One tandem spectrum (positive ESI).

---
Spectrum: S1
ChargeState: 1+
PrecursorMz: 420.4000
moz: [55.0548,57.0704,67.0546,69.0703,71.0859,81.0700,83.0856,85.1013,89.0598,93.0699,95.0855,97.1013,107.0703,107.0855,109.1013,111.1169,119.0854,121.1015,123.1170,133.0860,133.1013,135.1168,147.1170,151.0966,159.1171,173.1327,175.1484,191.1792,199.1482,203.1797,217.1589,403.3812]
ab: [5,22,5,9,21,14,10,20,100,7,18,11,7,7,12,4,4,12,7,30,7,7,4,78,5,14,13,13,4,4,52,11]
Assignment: Small ions: 173.1327 C13H17+, 123.1170 C9H15+, 109.1013 C8H13+, 107.0855 C8H11+, 107.0703 C4H11O3+, 97.1013 C7H13+, 95.0855 C7H11+, 93.0699 C7H9+, 89.0598 C4H9O2+, 85.1013 C6H13+, 83.0856 C6H11+, 81.0700 C6H9+, 71.0859 C5H11+, 69.0703 C5H9+, 57.0704 C4H9+. Often a marker: 89.0598 (polyethylene glycol unit); isomers are possible. No confident formula. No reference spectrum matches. It comes off at 378 s.

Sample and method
Source: Homo sapiens
Acquired on: Q Exactive
Study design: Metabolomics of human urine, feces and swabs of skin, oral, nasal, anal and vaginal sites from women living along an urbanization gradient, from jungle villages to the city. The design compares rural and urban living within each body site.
This injection: material: oral cavity; clinical group: healthy; method: C18 positive ESI, Q Exactive; extract: ethanol-water (9:1)
Title: Amerindians UrbanizationGradient
Repository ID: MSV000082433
